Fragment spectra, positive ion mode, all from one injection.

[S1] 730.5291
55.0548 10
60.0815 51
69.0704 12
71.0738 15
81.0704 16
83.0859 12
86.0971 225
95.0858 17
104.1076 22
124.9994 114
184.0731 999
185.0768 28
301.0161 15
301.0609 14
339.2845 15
By mass alone: 86.0971 C5H12N+, 60.0815 C3H10N+. Formula: undetermined. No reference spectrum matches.

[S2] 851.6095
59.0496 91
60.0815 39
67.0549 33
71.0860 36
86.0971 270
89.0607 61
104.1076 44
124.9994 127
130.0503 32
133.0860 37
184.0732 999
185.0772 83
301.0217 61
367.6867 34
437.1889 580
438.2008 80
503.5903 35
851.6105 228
By mass alone: 86.0971 C5H12N+, 59.0496 C3H7O+. Formula: undetermined. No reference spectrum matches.

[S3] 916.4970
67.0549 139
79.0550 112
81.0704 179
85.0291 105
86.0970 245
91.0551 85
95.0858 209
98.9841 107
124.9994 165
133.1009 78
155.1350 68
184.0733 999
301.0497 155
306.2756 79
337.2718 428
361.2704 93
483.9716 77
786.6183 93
By mass alone: 133.1009 C10H13+, 95.0858 C7H11+, 91.0551 C7H7+, 86.0970 C5H12N+, 85.0291 C4H5O2+, 81.0704 C6H9+, 79.0550 C6H7+, 67.0549 C5H7+. Formula: undetermined. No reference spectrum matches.

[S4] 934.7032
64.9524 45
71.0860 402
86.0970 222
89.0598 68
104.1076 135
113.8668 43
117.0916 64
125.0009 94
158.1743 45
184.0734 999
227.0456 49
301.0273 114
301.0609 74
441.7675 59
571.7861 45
By mass alone: 117.0916 C6H13O2+, 104.1076 C5H14NO+, 89.0598 C4H9O2+, 86.0970 C5H12N+, 71.0860 C5H11+. Formula: undetermined. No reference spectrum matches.

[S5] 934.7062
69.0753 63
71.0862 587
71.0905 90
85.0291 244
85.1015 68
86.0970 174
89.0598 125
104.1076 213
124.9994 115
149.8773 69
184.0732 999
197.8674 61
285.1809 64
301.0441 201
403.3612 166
By mass alone: 104.1076 C5H14NO+, 89.0598 C4H9O2+, 86.0970 C5H12N+, 85.1015 C6H13+, 85.0291 C4H5O2+, 71.0862 C5H11+. Formula: undetermined. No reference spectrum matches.

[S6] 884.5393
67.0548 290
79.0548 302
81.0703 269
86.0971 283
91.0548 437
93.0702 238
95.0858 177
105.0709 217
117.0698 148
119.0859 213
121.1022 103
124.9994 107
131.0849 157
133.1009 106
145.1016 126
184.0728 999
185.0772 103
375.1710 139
By mass alone: 145.1016 C11H13+, 133.1009 C10H13+, 131.0849 C10H11+, 119.0859 C9H11+, 117.0698 C9H9+, 95.0858 C7H11+, 93.0702 C7H9+, 91.0548 C7H7+, 86.0971 C5H12N+, 81.0703 C6H9+, 79.0548 C6H7+, 67.0548 C5H7+. Formula: undetermined. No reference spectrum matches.

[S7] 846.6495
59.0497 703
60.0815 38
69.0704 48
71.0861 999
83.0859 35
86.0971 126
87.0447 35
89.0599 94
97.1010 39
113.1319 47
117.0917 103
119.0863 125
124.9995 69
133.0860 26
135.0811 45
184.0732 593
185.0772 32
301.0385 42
By mass alone: 119.0863 C9H11+, 117.0917 C6H13O2+, 89.0599 C4H9O2+, 86.0971 C5H12N+, 71.0861 C5H11+, 59.0497 C3H7O+. Formula: undetermined. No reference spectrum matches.

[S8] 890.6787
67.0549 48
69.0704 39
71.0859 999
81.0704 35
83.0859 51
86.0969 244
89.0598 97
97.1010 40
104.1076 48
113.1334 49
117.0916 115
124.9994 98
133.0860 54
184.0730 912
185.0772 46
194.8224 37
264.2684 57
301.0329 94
By mass alone: 133.0860 C6H13O3+, 117.0916 C6H13O2+, 89.0598 C4H9O2+, 86.0969 C5H12N+, 83.0859 C6H11+, 71.0859 C5H11+. Formula: undetermined. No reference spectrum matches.

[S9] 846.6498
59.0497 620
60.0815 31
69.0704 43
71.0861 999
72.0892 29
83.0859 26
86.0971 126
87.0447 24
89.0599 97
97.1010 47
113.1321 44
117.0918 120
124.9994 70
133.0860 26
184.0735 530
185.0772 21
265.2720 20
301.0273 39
By mass alone: 117.0918 C6H13O2+, 89.0599 C4H9O2+, 86.0971 C5H12N+, 71.0861 C5H11+, 59.0497 C3H7O+. Formula: undetermined. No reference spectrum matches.

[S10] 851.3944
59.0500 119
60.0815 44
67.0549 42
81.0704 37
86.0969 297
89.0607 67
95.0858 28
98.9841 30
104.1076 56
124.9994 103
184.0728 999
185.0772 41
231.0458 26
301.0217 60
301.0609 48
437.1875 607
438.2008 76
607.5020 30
By mass alone: 104.1076 C5H14NO+, 86.0969 C5H12N+, 59.0500 C3H7O+. Formula: undetermined. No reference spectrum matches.

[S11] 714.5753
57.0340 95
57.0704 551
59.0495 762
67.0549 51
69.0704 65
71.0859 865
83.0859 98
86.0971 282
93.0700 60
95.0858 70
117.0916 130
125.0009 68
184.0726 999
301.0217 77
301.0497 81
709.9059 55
By mass alone: 117.0916 C6H13O2+, 95.0858 C7H11+, 93.0700 C7H9+, 86.0971 C5H12N+, 83.0859 C6H11+, 71.0859 C5H11+, 69.0704 C5H9+, 67.0549 C5H7+, 59.0495 C3H7O+, 57.0704 C4H9+, 57.0340 C3H5O+. Candidate ion formulas, none certain: C41H81NO6P+ (score 0.29, explains 93%). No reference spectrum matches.

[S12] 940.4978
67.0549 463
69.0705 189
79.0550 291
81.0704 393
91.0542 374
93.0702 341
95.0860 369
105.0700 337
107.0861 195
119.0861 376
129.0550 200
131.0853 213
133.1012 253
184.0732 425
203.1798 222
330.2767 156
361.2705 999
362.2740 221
By mass alone: 133.1012 C10H13+, 131.0853 C10H11+, 129.0550 C6H9O3+, 119.0861 C9H11+, 107.0861 C8H11+, 105.0700 C8H9+, 95.0860 C7H11+, 93.0702 C7H9+, 91.0542 C7H7+, 81.0704 C6H9+, 79.0550 C6H7+, 69.0705 C5H9+, 67.0549 C5H7+. Formula: undetermined. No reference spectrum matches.

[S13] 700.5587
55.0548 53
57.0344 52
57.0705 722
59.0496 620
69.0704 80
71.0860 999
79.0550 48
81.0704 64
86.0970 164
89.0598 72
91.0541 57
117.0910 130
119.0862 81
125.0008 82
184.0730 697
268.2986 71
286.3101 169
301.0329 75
By mass alone: 119.0862 C9H11+, 117.0910 C6H13O2+, 91.0541 C7H7+, 89.0598 C4H9O2+, 86.0970 C5H12N+, 81.0704 C6H9+, 71.0860 C5H11+, 69.0704 C5H9+, 59.0496 C3H7O+, 57.0705 C4H9+, 55.0548 C4H7+. Formula: undetermined. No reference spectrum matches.

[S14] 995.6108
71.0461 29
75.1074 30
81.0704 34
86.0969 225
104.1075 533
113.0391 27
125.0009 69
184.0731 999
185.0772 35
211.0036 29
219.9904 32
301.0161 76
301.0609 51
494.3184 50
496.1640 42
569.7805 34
By mass alone: 104.1075 C5H14NO+, 86.0969 C5H12N+. Formula: undetermined. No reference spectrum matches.

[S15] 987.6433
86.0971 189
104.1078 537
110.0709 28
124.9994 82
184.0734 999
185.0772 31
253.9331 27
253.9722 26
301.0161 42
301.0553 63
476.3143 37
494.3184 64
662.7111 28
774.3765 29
Tentative composition C48H97N2O14P2+. Confidence 0.88.
Assigned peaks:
  m/z 86.0971 C5H12N+
  m/z 104.1078 C5H14NO+
  m/z 124.9994 C2H6O4P+
  m/z 184.0734 C5H15NO4P+

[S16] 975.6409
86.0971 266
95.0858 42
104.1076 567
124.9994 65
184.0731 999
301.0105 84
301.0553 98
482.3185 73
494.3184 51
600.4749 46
By mass alone: 104.1076 C5H14NO+, 86.0971 C5H12N+. Formula: undetermined. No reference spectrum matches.

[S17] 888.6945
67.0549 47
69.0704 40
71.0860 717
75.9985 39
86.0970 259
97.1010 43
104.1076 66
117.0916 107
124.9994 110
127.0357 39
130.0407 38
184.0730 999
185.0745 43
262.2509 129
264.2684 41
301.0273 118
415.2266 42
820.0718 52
By mass alone: 117.0916 C6H13O2+, 104.1076 C5H14NO+, 86.0970 C5H12N+, 71.0860 C5H11+. Formula: undetermined. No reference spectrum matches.

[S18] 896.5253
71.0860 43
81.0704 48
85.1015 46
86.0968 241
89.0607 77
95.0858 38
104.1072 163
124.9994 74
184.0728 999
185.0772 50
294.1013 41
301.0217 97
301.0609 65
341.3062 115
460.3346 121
By mass alone: 104.1072 C5H14NO+, 86.0968 C5H12N+. Formula: undetermined. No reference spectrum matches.

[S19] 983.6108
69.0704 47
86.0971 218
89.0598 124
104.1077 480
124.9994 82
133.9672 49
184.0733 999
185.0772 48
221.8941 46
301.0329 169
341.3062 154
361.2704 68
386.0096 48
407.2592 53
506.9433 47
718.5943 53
By mass alone: 104.1077 C5H14NO+, 89.0598 C4H9O2+, 86.0971 C5H12N+. Formula: undetermined. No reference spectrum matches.

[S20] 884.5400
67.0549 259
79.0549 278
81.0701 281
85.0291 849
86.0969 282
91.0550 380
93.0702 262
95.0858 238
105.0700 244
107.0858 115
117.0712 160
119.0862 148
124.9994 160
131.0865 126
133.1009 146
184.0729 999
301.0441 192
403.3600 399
By mass alone: 133.1009 C10H13+, 119.0862 C9H11+, 107.0858 C8H11+, 105.0700 C8H9+, 95.0858 C7H11+, 93.0702 C7H9+, 91.0550 C7H7+, 86.0969 C5H12N+, 85.0291 C4H5O2+, 81.0701 C6H9+, 79.0549 C6H7+, 67.0549 C5H7+. Formula: undetermined. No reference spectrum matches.

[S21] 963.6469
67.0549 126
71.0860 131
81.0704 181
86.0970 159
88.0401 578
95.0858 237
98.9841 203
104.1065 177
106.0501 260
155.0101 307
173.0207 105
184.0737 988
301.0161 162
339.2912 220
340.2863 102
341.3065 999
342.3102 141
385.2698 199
By mass alone: 106.0501 C3H8NO3+, 104.1065 C5H14NO+, 95.0858 C7H11+, 88.0401 C3H6NO2+, 86.0970 C5H12N+, 81.0704 C6H9+, 71.0860 C5H11+, 67.0549 C5H7+. Formula: undetermined. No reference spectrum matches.

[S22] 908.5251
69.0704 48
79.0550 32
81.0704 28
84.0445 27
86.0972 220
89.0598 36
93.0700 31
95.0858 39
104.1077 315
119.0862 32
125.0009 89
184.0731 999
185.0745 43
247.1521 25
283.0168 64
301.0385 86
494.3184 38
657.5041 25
By mass alone: 104.1077 C5H14NO+, 86.0972 C5H12N+. Formula: undetermined. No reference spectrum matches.

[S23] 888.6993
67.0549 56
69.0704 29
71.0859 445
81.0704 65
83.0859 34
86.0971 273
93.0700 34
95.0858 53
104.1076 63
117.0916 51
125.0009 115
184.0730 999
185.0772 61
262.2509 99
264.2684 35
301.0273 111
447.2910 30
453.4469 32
By mass alone: 117.0916 C6H13O2+, 104.1076 C5H14NO+, 95.0858 C7H11+, 86.0971 C5H12N+, 81.0704 C6H9+, 71.0859 C5H11+, 67.0549 C5H7+. Formula: undetermined. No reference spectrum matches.

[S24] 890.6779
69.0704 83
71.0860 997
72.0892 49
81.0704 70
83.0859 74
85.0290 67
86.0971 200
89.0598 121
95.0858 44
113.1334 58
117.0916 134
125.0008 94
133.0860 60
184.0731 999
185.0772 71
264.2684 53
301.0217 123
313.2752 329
By mass alone: 133.0860 C6H13O3+, 117.0916 C6H13O2+, 113.1334 C8H17+, 89.0598 C4H9O2+, 86.0971 C5H12N+, 85.0290 C4H5O2+, 83.0859 C6H11+, 81.0704 C6H9+, 71.0860 C5H11+, 69.0704 C5H9+. Formula: undetermined. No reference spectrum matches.

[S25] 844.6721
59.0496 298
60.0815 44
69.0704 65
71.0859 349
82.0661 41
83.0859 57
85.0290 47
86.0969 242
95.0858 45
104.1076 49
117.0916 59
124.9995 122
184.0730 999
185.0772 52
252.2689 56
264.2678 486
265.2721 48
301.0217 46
By mass alone: 117.0916 C6H13O2+, 86.0969 C5H12N+, 83.0859 C6H11+, 71.0859 C5H11+, 69.0704 C5H9+, 59.0496 C3H7O+. Formula: undetermined. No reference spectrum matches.

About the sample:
Species named by the depositors: Rattus norvegicus
Mass spectrometer: Thermo Q Exactive HF-X Orbitrap
Method: positive ion mode, reversed phase HSS T3
Sample metadata: material: Rat H9C2 cell line; chromatography: Reversed phase; ACQUITY UPLC HSS T3 (100 x 2.1mm,1.8um)
Title: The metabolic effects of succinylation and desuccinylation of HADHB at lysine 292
